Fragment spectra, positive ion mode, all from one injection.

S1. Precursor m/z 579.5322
57.069 = 100 [C4H9+]
67.054 = 21 [C5H7+]
69.069 = 22 [C5H9+]
71.085 = 81 [C5H11+]
81.069 = 38 [C6H9+]
83.085 = 28 [C6H11+]
85.100 = 52 [C6H13+]
95.085 = 54 [C7H11+]
97.100 = 25 [C7H13+]
109.100 = 32 [C8H13+]
123.116 = 14 [C9H15+]
327.076 = 23
453.220 = 11
579.531 = 57 [C37H71O4+ precursor]
Best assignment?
Likely formula C37H72O5 ([M+H-H2O]+, ion C37H71O4+). Confidence 0.86. Retention 13.7 min.

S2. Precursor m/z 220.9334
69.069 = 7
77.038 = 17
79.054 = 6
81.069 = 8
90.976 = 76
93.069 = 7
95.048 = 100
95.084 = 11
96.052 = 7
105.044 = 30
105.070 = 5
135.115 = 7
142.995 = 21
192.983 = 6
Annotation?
No formula scored well. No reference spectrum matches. Retention 13.7 min.

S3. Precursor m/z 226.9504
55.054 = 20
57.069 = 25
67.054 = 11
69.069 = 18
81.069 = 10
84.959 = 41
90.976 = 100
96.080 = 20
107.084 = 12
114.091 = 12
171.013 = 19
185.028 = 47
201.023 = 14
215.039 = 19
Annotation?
No formula scored well. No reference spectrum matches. Retention 13.7 min.

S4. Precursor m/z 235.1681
55.054 = 12 [C4H7+]
57.069 = 96 [C4H9+]
81.069 = 21 [C6H9+]
84.959 = 7
95.085 = 15 [C7H11+]
105.069 = 8 [C8H9+]
122.072 = 7
123.079 = 10 [C8H11O+]
133.100 = 7 [C10H13+]
135.079 = 8 [C9H11O+]
151.110 = 14 [C10H15O+]
176.916 = 9
179.105 = 44 [C11H15O2+]
235.168 = 100 [C15H23O2+ precursor]
Best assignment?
Tentatively 3,5-Ditert-butyl-4-hydroxybenzaldehyde, CC(C)(C)c1cc(C=O)cc(C(C)(C)C)c1O or a related isomer (C15H22O2, [M+H]+). Confidence 0.52. Retention 13.7 min.
Ranked candidates for C15H22O2 [M+H]+: 0.26 3,5-Ditert-butyl-4-hydroxybenzaldehyde, CC(C)(C)c1cc(C=O)cc(C(C)(C)C)c1O; 0.12 3,5-Di-tert-butylsalicylaldehyde, CC(C)(C)c1cc(C=O)c(O)c(C(C)(C)C)c1; 0.62 none of these

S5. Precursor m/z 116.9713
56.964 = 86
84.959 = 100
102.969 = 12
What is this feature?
Likely inorganic or metal-containing ion. Confidence 0.80. Retention 13.8 min.

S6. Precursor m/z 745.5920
57.069 = 20 [C4H9+]
67.053 = 15 [C5H7+]
71.085 = 18 [C5H11+]
81.069 = 11 [C6H9+]
83.085 = 7 [C6H11+]
85.100 = 8 [C6H13+]
95.084 = 23 [C7H11+]
109.100 = 25 [C8H13+]
181.082 = 7 [C8H14NaO3+]
195.098 = 33 [C9H16NaO3+]
467.369 = 10
489.352 = 31 [C28H50NaO5+]
551.500 = 7 [C35H67O4+]
745.591 = 100 [C44H82NaO7+ precursor]
Identity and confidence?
Tentative composition C44H82NaO7+. Retention 13.8 min.

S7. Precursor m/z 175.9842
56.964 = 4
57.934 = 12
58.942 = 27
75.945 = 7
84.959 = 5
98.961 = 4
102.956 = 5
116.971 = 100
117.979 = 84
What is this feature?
Likely inorganic or metal-containing ion. Confidence 0.80. Retention 13.8 min.

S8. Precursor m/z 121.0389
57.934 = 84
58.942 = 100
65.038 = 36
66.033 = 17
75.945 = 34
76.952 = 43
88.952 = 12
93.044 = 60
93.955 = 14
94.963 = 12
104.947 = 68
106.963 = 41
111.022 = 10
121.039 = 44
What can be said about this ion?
Composition C6H5N2O+; not identified further. Another ion of the same compound would help confirm this. Much of the strong signal is not assigned to this ion. Retention 13.9 min.

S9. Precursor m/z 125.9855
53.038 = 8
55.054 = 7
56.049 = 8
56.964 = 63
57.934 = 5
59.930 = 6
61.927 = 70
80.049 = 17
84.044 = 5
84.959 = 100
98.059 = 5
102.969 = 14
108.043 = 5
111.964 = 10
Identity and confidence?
Likely calcium adduct ion: CaC3H4NO2+. Confidence 0.60. Retention 13.9 min.

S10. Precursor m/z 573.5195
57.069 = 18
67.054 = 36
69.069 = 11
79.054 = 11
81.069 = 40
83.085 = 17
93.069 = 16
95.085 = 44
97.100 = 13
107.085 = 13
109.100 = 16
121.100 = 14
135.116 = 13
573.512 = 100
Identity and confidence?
Fragments with one fitting formula: 135.116 C10H15+, 121.100 C9H13+, 109.100 C8H13+, 107.085 C8H11+, 97.100 C7H13+, 95.085 C7H11+, 93.069 C7H9+, 83.085 C6H11+, 81.069 C6H9+, 79.054 C6H7+, 69.069 C5H9+, 67.054 C5H7+, 57.069 C4H9+. Formula candidates: C38H69O3+ (96% of fragment height). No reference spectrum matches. Retention 13.9 min.

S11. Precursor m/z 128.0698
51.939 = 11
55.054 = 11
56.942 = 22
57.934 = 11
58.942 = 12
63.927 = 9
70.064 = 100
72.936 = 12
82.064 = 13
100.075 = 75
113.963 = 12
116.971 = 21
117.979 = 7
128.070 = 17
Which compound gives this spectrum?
Neutral losses: CO to 100.075, CH2O2 to 82.064. Fragments with one fitting formula: 82.064 C5H8N+, 70.064 C4H8N+, 55.054 C4H7+. Possible markers: 70.064 (proline immonium). Formula candidates: C6H10NO2+ (44% of fragment height). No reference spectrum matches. Retention 13.9 min.

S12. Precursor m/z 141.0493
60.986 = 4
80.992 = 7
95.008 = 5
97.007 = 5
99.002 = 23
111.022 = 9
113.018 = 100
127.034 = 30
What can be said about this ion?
Neutral losses: C2H4 to 113.018, C3H6 to 99.002. No formula scored well. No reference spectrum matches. Retention 13.9 min.

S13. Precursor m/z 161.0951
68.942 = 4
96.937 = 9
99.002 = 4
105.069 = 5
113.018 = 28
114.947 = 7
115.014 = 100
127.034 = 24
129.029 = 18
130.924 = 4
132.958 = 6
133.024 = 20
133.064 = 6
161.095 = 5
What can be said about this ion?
Tentative composition C11H13O+. This spectrum alone may not be enough to confirm it. Much of the strong signal is not assigned to this ion. Retention 13.9 min.

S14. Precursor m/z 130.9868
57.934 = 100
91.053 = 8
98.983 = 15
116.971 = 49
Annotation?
Likely inorganic or metal-containing ion. Confidence 0.80. Retention 14.0 min.

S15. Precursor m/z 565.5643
57.069 = 62 [C4H9+]
69.069 = 18 [C5H9+]
71.085 = 40 [C5H11+]
81.069 = 33 [C6H9+]
83.085 = 22 [C6H11+]
85.100 = 32 [C6H13+]
95.085 = 39 [C7H11+]
109.100 = 25 [C8H13+]
281.294 = 28 [C18H37N2+]
282.278 = 99 [C18H36NO+]
283.262 = 18 [C18H35O2+]
309.325 = 20 [C20H41N2+]
310.309 = 100 [C20H40NO+]
327.336 = 23 [C20H43N2O+]
Best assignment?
Tentatively N-[2-(hexadecanoylamino)ethyl]octadecanamide, CCCCCCCCCCCCCCCCCC(=O)NCCNC(=O)CCCCCCCCCCCCCCC or a related isomer (C36H72N2O2, [M+H]+). Confidence 0.52. Retention 14.0 min.
Ranked candidates for C36H72N2O2 [M+H]+: 0.52 N-[2-(hexadecanoylamino)ethyl]octadecanamide, CCCCCCCCCCCCCCCCCC(=O)NCCNC(=O)CCCCCCCCCCCCCCC; 0.04 CCCCCCCCCCCCCCCCCC(=O)N(CCN)C(=O)CCCCCCCCCCCCCCC (in silico); 0.44 none of these

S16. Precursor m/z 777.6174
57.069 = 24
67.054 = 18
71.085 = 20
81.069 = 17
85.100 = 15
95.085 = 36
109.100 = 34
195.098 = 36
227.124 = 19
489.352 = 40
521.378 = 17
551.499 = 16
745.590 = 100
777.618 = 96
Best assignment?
Neutral losses: CH4O to 745.590. Fragments with one fitting formula: 109.100 C8H13+, 95.085 C7H11+, 85.100 C6H13+, 81.069 C6H9+, 71.085 C5H11+, 67.054 C5H7+, 57.069 C4H9+. No formula scored well. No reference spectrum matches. Retention 14.0 min.

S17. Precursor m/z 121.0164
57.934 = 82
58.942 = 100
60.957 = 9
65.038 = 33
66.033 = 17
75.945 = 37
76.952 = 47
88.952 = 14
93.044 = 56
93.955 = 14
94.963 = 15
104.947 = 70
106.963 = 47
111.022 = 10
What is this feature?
Likely inorganic or metal-containing ion. Confidence 0.80. Retention 14.0 min.

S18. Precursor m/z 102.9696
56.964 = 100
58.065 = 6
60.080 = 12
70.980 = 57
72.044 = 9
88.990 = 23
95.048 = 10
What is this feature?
Likely calcium adduct ion: CaCH3O3+. Confidence 0.91. Retention 14.1 min.

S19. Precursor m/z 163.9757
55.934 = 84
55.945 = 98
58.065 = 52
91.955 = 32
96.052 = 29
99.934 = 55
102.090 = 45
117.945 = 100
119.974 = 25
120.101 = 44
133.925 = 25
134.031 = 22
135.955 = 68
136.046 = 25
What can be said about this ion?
Likely inorganic or metal-containing ion. Confidence 0.80. Retention 14.1 min.

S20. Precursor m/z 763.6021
57.069 = 36 [C4H9+]
67.054 = 60 [C5H7+]
71.085 = 29 [C5H11+]
81.069 = 18 [C6H9+]
85.100 = 23 [C6H13+]
95.085 = 27 [C7H11+]
153.051 = 22 [C6H10NaO3+]
167.067 = 25 [C7H12NaO3+]
447.307 = 35 [C25H44NaO5+]
475.337 = 25 [C27H48NaO5+]
579.533 = 26 [C37H71O4+]
601.512 = 17 [C37H70NaO4+]
731.576 = 86 [C43H80NaO7+]
763.602 = 100 [C44H84NaO8+ precursor]
What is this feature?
Tentative composition C44H84NaO8+. Another ion of the same compound would help confirm this. Confidence 0.82. Retention 14.1 min.

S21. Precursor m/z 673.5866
71.085 = 6 [C5H11+]
81.069 = 6 [C6H9+]
83.085 = 5 [C6H11+]
95.085 = 11 [C7H11+]
109.100 = 10 [C8H13+]
135.116 = 7 [C10H15+]
147.116 = 11 [C11H15+]
161.132 = 13 [C12H17+]
305.244 = 100
369.350 = 13 [C27H45+]
395.443 = 4
447.690 = 4
618.592 = 5
673.585 = 75 [C45H78NaO2+ precursor]
Best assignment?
Likely formula C45H78O2 ([M+Na]+, ion C45H78NaO2+). Confidence 0.79. Retention 14.1 min.

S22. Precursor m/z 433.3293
57.069 = 70 [C4H9+]
71.085 = 100 [C5H11+]
79.876 = 6
85.100 = 69 [C6H13+]
85.984 = 4
98.983 = 35
149.022 = 66 [C8H5O3+]
388.092 = 5
398.790 = 5
400.979 = 8
418.995 = 11
422.691 = 6
What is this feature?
Likely formula C27H44O4 ([M+H]+, ion C27H45O4+). Confidence 0.90. Retention 14.1 min.
Ranked candidates for C27H44O4 [M+H]+: 0.14 CC(C)CCCCCCCOC(=O)c1ccccc1C(=O)OCCCCCCC(C)C; 0.09 2-O-decyl 1-O-nonyl benzene-1,2-dicarboxylate, CCCCCCCCCCOC(=O)c1ccccc1C(=O)OCCCCCCCCC; 0.77 none of these

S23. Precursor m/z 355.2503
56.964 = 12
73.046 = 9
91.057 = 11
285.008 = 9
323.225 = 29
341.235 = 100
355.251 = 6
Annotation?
Formula candidates: C18H35N4OS+ (59% of fragment height). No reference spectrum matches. Retention 14.2 min.

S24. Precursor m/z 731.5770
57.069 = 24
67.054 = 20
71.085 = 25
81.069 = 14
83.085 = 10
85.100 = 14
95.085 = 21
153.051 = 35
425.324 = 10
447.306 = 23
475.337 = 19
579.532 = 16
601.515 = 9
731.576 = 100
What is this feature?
Fragments with one fitting formula: 95.085 C7H11+, 85.100 C6H13+, 83.085 C6H11+, 81.069 C6H9+, 71.085 C5H11+, 67.054 C5H7+, 57.069 C4H9+. No formula scored well. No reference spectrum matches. Retention 14.2 min.

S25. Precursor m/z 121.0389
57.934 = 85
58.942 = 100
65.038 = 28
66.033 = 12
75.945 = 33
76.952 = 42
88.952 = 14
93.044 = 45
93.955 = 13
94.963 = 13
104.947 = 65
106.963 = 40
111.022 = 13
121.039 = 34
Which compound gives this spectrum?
Composition C6H5N2O+; not identified further. Another ion of the same compound would help confirm this. Much of the strong signal is not assigned to this ion. Retention 14.3 min.

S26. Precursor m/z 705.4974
57.069 = 37 [C4H9+]
71.085 = 57 [C5H11+]
85.100 = 31 [C6H13+]
95.085 = 6 [C7H11+]
251.045 = 7 [C12H12O4P+]
327.076 = 100
443.790 = 5
448.721 = 6
453.217 = 52 [C27H34O4P+]
579.357 = 43 [C36H52O4P+]
594.169 = 6
678.473 = 5
681.349 = 5
705.490 = 19 [C45H70O4P+ precursor]
Annotation?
Tentative composition C45H70O4P+. Confidence 0.67. Retention 14.3 min.
Ranked candidates for C45H69O4P [M+H]+: 0.09 tris(2-nonylphenyl) phosphate, CCCCCCCCCc1ccccc1OP(=O)(Oc1ccccc1CCCCCCCCC)Oc1ccccc1CCCCCCCCC; 0.07 tris[2-(7-methyloctyl)phenyl] phosphate, CC(C)CCCCCCc1ccccc1OP(=O)(Oc1ccccc1CCCCCCC(C)C)Oc1ccccc1CCCCCCC(C)C; 0.07 tris(4-nonylphenyl) phosphate, CCCCCCCCCc1ccc(OP(=O)(Oc2ccc(CCCCCCCCC)cc2)Oc2ccc(CCCCCCCCC)cc2)cc1; 0.04 CCCCCCC(C)(C)c1ccc(OP(=O)(Oc2ccc(C(C)(C)CCCCCC)cc2)Oc2ccc(C(C)(C)CCCCCC)cc2)cc1 (in silico); 0.73 none of these

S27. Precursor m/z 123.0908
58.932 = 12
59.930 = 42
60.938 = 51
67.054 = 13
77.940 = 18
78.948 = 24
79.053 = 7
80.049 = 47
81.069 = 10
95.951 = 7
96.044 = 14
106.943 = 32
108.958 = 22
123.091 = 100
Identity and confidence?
Tentative composition C7H11N2+. This spectrum alone may not be enough to confirm it. Retention 14.3 min.

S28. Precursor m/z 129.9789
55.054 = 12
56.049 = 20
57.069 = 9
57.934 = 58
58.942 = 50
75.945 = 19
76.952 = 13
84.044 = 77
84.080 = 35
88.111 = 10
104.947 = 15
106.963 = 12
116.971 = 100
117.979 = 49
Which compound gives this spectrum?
Likely nickel adduct ion: NiC3H6NO+. Confidence 0.87. Retention 14.3 min.

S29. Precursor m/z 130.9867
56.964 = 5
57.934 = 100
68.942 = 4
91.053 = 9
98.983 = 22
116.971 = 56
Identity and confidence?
Likely inorganic or metal-containing ion. Confidence 0.80. Retention 14.4 min.

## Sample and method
Instrument: Orbitrap Fusion Lumos
Run type: blank
Method: C18 HSS T3, positive mode
Title: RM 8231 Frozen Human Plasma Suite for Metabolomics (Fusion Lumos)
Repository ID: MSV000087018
